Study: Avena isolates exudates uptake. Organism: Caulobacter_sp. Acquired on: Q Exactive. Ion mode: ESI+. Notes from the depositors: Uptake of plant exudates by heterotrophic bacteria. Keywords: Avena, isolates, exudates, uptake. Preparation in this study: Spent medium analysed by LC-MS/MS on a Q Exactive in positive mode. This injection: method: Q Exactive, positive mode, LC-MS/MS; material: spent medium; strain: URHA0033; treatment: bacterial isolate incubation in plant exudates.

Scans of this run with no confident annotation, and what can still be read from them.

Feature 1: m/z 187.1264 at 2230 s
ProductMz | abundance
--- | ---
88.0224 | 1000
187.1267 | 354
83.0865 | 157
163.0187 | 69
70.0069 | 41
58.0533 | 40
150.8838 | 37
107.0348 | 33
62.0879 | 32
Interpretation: Low-mass fragments fit 83.0865 C6H11+. No confident formula. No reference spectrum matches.

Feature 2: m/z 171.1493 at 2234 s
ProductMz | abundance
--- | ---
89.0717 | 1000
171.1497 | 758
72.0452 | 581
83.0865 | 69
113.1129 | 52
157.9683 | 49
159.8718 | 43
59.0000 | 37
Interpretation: Low-mass fragments fit 89.0717 C3H9N2O+, 83.0865 C6H11+, 72.0452 C3H6NO+. No confident formula. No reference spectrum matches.

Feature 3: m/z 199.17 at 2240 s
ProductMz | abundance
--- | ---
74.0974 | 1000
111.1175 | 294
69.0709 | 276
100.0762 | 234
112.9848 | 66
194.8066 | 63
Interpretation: Low-mass fragments fit 111.1175 C8H15+, 69.0709 C5H9+. No confident formula. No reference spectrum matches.

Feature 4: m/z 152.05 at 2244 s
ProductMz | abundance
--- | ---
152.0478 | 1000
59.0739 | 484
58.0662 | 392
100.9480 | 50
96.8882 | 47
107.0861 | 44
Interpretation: Low-mass fragments fit 58.0662 C3H8N+. No confident formula. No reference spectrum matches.

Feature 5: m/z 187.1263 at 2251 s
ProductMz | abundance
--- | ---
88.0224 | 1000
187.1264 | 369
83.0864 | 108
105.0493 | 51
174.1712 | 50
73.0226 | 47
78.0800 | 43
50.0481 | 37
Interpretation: Low-mass fragments fit 83.0864 C6H11+. No confident formula. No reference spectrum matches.

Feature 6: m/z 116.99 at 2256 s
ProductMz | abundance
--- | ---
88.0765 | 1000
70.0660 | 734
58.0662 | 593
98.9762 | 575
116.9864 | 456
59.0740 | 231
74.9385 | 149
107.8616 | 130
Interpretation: No confident formula. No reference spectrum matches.

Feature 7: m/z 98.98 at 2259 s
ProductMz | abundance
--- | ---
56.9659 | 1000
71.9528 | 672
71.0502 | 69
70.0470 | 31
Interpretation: Likely inorganic or metal-containing ion.

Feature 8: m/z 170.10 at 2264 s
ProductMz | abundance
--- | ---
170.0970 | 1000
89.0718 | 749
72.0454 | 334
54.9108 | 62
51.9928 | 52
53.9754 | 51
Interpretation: No confident formula. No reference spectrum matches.

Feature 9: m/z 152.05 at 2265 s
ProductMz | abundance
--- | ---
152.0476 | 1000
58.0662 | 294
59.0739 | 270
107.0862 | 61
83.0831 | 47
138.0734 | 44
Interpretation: Low-mass fragments fit 58.0662 C3H8N+. No confident formula. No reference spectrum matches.

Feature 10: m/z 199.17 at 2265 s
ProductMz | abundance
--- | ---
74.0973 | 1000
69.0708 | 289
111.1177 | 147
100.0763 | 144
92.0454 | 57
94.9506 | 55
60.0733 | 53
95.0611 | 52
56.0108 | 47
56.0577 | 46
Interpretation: Low-mass fragments fit 111.1177 C8H15+, 69.0708 C5H9+. No confident formula. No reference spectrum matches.

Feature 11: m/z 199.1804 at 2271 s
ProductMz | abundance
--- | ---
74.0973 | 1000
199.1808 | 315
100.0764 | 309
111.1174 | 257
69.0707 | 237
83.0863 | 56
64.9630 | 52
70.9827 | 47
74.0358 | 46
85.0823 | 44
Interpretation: Low-mass fragments fit 111.1174 C8H15+, 100.0764 C5H10NO+, 83.0863 C6H11+, 74.0973 C4H12N+, 69.0707 C5H9+. No confident formula. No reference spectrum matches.

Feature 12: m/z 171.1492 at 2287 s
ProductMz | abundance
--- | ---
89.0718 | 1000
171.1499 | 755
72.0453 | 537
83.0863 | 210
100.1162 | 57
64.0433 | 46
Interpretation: Low-mass fragments fit 89.0718 C3H9N2O+, 83.0863 C6H11+, 72.0453 C3H6NO+. No confident formula. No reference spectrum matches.

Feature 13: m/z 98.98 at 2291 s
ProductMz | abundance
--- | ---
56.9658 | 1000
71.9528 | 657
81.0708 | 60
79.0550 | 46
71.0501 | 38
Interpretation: Likely inorganic or metal-containing ion.

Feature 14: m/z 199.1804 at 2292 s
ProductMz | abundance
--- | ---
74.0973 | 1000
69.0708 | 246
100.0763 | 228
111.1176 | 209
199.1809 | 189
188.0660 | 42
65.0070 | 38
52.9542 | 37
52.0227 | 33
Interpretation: Low-mass fragments fit 111.1176 C8H15+, 74.0973 C4H12N+, 69.0708 C5H9+. No confident formula. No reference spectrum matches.

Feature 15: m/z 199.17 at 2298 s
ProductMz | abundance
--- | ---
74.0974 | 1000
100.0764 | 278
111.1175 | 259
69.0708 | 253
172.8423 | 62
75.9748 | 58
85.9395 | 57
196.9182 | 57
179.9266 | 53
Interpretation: Low-mass fragments fit 111.1175 C8H15+, 69.0708 C5H9+. No confident formula. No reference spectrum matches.

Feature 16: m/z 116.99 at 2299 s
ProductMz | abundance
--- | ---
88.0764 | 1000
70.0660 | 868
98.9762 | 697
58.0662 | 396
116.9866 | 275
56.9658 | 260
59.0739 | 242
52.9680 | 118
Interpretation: No confident formula. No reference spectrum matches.
